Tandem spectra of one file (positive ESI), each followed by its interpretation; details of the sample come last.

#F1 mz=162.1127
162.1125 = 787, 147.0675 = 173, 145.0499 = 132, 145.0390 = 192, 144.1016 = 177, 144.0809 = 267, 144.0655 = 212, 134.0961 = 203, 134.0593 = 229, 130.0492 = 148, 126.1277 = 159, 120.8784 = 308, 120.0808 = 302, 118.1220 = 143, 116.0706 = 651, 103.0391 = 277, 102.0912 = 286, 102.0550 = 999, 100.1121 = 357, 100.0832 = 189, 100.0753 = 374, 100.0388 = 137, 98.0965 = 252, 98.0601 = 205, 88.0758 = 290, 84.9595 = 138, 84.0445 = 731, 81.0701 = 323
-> Candidate ion formulas, none certain: C7H16NO3+, score 0.89. The first would be C7H15NO3 as [M+H]+. Under C7H16NO3+: assigned ions: 144.1016 C7H14NO2+, 118.1220 C6H16NO+, 116.0706 C5H10NO2+, 103.0391 C4H7O3+, 102.0912 C5H12NO+, 102.0550 C4H8NO2+, 100.1121 C6H14N+, 100.0753 C5H10NO+, 100.0388 C4H6NO2+, 98.0965 C6H12N+, 98.0601 C5H8NO+, 88.0758 C4H10NO+, 84.0445 C4H6NO+, 81.0701 C6H9+. Precursor loses C2H6O to 116.0706, C3H9N to 103.0391, C2H4O2 to 102.0912, CH2O2 + H2O to 98.0965. It comes off at 39 s.

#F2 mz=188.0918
188.0921 = 433 [C8H14NO4+ precursor], 171.1019 = 132, 171.0656 = 390 [C8H11O4+ loss of NH3], 170.1544 = 145, 170.1177 = 999, 170.0802 = 286, 153.0908 = 269, 153.0551 = 335 [C8H9O3+ loss of H2O + NH3], 146.0812 = 200 [C6H12NO3+ loss of C2H2O], 142.1229 = 305, 142.0860 = 446 [C7H12NO2+ loss of CH2O2], 135.0804 = 190, 128.0709 = 427 [C6H10NO2+ loss of C2H4O2], 126.0549 = 189 [C6H8NO2+ loss of C2H6O2], 125.0959 = 342, 125.0599 = 365 [C7H9O2+ loss of CH5NO2], 124.0758 = 153 [C7H10NO+ loss of CH2O2 + H2O], 114.0553 = 206 [C5H8NO2+ loss of C3H6O2], 111.0806 = 135 [C7H11O+ loss of CH3NO3], 111.0441 = 432 [C6H7O2+ loss of C2H7NO2], 110.0600 = 213 [C6H8NO+ loss of C2H6O3], 107.0855 = 309, 99.0441 = 138 [C5H7O2+ loss of C3H7NO2], 98.0964 = 374 [C6H12N+ loss of C2H2O4], 97.0650 = 175 [C6H9O+ loss of C2H5NO3], 86.0601 = 146 [C4H8NO+ loss of C4H6O3], 84.0447 = 229 [C4H6NO+ loss of C4H8O3], 83.0495 = 211 [C5H7O+ loss of C3H7NO3]
-> Ion C8H14NO4+, likely [M+H]+ of C8H13NO4; structure open. It comes off at 103 s.

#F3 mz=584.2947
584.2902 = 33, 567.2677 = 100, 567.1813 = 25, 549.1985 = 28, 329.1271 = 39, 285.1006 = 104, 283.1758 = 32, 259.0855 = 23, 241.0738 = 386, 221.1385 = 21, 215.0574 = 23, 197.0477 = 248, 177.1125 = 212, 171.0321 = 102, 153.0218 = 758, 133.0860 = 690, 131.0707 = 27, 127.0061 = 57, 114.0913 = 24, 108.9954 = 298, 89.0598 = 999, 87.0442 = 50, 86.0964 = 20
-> Precursor loses NH3 to 567.2677. By mass alone: 133.0860 C6H13O3+, 89.0598 C4H9O2+. Possible markers: 133.0860 (polyethylene glycol unit), 89.0598 (polyethylene glycol unit). It comes off at 234 s.

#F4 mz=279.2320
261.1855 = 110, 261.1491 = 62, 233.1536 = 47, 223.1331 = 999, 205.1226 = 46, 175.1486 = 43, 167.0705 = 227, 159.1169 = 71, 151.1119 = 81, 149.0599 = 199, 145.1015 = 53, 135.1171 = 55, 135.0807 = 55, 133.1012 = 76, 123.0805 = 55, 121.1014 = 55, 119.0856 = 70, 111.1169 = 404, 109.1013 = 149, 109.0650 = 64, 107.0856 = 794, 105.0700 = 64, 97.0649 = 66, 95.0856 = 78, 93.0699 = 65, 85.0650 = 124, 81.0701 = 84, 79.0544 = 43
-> By mass alone: 151.1119 C10H15O+, 135.1171 C10H15+, 135.0807 C9H11O+, 133.1012 C10H13+, 123.0805 C8H11O+, 121.1014 C9H13+, 119.0856 C9H11+, 111.1169 C8H15+, 109.1013 C8H13+, 109.0650 C7H9O+, 107.0856 C8H11+, 105.0700 C8H9+, 97.0649 C6H9O+, 95.0856 C7H11+, 93.0699 C7H9+, 85.0650 C5H9O+, 81.0701 C6H9+. It comes off at 541 s.

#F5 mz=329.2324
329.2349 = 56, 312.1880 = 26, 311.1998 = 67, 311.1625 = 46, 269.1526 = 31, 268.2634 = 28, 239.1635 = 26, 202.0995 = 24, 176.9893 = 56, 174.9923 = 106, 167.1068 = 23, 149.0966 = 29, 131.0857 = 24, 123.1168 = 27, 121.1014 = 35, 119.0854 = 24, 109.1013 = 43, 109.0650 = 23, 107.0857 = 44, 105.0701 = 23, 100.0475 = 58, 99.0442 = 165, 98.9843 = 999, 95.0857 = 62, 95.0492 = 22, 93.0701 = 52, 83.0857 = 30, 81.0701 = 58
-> Tentative composition C18H33O5+. Some main peaks are unassigned, so the spectrum may be mixed. It comes off at 586 s.

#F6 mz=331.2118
313.2184 = 265, 313.1808 = 245, 269.2125 = 182, 239.1272 = 269, 231.0019 = 339, 183.0655 = 284, 155.0705 = 564 [C8H11O3+ loss of C9H20O3], 153.1277 = 268 [C10H17O+ loss of C7H14O5], 147.0659 = 143 [C6H11O4+ loss of C11H20O2], 137.0598 = 160 [C8H9O2+ loss of C9H22O4], 135.1170 = 238 [C10H15+ loss of C7H16O6], 133.1014 = 140 [C10H13+ loss of C7H18O6], 129.0548 = 229 [C6H9O3+], 127.0755 = 197 [C7H11O2+], 119.0855 = 142 [C9H11+], 111.0806 = 230 [C7H11O+], 111.0442 = 289 [C6H7O2+], 109.1013 = 265 [C8H13+], 109.0650 = 248 [C7H9O+], 107.0857 = 192 [C8H11+], 105.0700 = 143 [C8H9+], 101.0598 = 203 [C5H9O2+], 98.9842 = 999, 95.0856 = 267 [C7H11+], 95.0493 = 135 [C6H7O+], 93.0700 = 206 [C7H9+], 85.0650 = 155 [C5H9O+], 81.0701 = 270 [C6H9+]
-> Ion C17H31O6+, likely [M+H]+ of C17H30O6; structure open. This scan alone may not settle the call. It comes off at 593 s.

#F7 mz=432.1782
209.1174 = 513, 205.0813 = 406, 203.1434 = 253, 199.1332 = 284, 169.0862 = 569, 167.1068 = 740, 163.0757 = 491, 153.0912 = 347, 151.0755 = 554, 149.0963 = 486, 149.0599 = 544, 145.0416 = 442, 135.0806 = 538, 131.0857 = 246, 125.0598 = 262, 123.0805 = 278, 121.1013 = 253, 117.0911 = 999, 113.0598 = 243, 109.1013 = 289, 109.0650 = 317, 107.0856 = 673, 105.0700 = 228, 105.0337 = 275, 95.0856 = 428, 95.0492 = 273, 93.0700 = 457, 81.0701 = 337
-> Candidate ion formulas, none certain: C19H31NO8P+, score 0.85. Under C19H31NO8P+: fragments: 209.1174 C12H17O3+, 203.1434 C14H19O+, 199.1332 C11H19O3+, 169.0862 C9H13O3+, 167.1068 C10H15O2+, 163.0757 C10H11O2+, 153.0912 C9H13O2+, 151.0755 C9H11O2+, 149.0963 C10H13O+, 149.0599 C9H9O2+, 135.0806 C9H11O+, 131.0857 C10H11+, 125.0598 C7H9O2+, 123.0805 C8H11O+, 121.1013 C9H13+, 117.0911 C6H13O2+, 113.0598 C6H9O2+, 109.1013 C8H13+, 109.0650 C7H9O+, 107.0856 C8H11+, 105.0700 C8H9+, 105.0337 C7H5O+, 95.0856 C7H11+, 95.0492 C6H7O+, 93.0700 C7H9+, 81.0701 C6H9+. It comes off at 611 s.

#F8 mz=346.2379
329.2138 = 614, 329.0846 = 999, 311.2024 = 240, 279.2322 = 148 [C18H31O2+ loss of C3HNO], 195.1382 = 513 [C12H19O2+ loss of C9H13NO], 186.1493 = 222 [C10H20NO2+ loss of C11H12O], 167.0857 = 319 [C13H11+ loss of C8H21NO3], 157.1223 = 127 [C9H17O2+ loss of C12H15NO], 154.1229 = 147 [C9H16NO+ loss of C12H16O2], 153.0912 = 515 [C9H13O2+ loss of C12H19NO], 149.1325 = 174 [C11H17+ loss of C10H15NO3], 143.1068 = 874 [C8H15O2+], 141.0910 = 134 [C8H13O2+], 139.1114 = 132 [C9H15O+], 135.1168 = 202 [C10H15+], 135.0805 = 183 [C9H11O+], 133.1013 = 133 [C10H13+], 125.0959 = 185 [C8H13O+], 123.1168 = 231 [C9H15+], 121.1015 = 221 [C9H13+], 109.1012 = 382 [C8H13+], 109.0649 = 150 [C7H9O+], 107.0856 = 299 [C8H11+], 95.0856 = 515 [C7H11+], 93.0699 = 174 [C7H9+], 85.0651 = 179 [C5H9O+], 83.0858 = 140 [C6H11+], 81.0701 = 342 [C6H9+]
-> Tentative composition C21H32NO3+. It comes off at 617 s.

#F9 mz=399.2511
399.2530 = 251 [C18H40O7P+ precursor], 381.2397 = 98 [C18H38O6P+ loss of H2O], 299.1618 = 400 [C12H28O6P+ loss of C6H12O], 219.1174 = 76, 202.1520 = 183, 201.1484 = 200 [C11H21O3+ loss of C7H19O4P], 199.0732 = 999 [C6H16O5P+], 163.0755 = 136 [C10H11O2+], 161.0602 = 80 [C10H9O2+], 153.0910 = 98 [C9H13O2+], 143.0106 = 170 [C2H8O5P+], 135.0805 = 73 [C9H11O+], 133.1013 = 91 [C10H13+], 125.0003 = 75 [C2H6O4P+], 123.1171 = 103 [C9H15+], 121.1013 = 135 [C9H13+], 119.0858 = 98 [C9H11+], 109.1014 = 198 [C8H13+], 107.0855 = 134 [C8H11+], 105.0337 = 107 [C7H5O+], 101.0963 = 282 [C6H13O+], 98.9842 = 159 [H4O4P+], 95.0856 = 214 [C7H11+], 95.0492 = 91 [C6H7O+], 93.0699 = 122 [C7H9+], 85.0649 = 73 [C5H9O+], 83.0857 = 256 [C6H11+], 81.0700 = 154 [C6H9+]
-> Likely Tri(butoxyethyl)phosphate, CCCCOCCOP(=O)(OCCOCCCC)OCCOCCCC (C18H39O7P, [M+H]+). It comes off at 637 s.
Ranked candidates for C18H39O7P [M+H]+: Tri(butoxyethyl)phosphate, CCCCOCCOP(=O)(OCCOCCCC)OCCOCCCC, p=78%; not listed, p=22%

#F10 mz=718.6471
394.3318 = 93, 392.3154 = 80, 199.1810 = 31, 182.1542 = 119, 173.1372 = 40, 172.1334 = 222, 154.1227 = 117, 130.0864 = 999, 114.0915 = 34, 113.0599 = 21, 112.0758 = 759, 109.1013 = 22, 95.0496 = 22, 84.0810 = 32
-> Candidate ion formulas, none certain: C42H89NO5P+, score 0.21. By mass alone: 172.1334 C9H18NO2+, 154.1227 C9H16NO+, 130.0864 C6H12NO2+, 112.0758 C6H10NO+. It comes off at 729 s.

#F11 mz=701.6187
422.3629 = 34, 420.3475 = 45 [C26H46NO3+], 402.3373 = 35, 384.3265 = 23, 158.1177 = 999 [C8H16NO2+], 140.1071 = 637 [C8H14NO+], 123.0806 = 26, 97.1012 = 70 [C7H13+], 95.0856 = 134 [C7H11+]
-> Tentative composition C44H81N2O4+. This spectrum alone may not be enough to confirm it. It comes off at 763 s.

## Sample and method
Source given for the study: environmental samples
Mass spectrometer: Q Exactive
Study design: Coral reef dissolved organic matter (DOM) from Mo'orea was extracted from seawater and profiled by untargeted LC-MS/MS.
Setting: coral reef, Mo'orea
Method: Q Exactive LC-MS/MS, PPL extract
Material: seawater DOM (PPL extract)
Study: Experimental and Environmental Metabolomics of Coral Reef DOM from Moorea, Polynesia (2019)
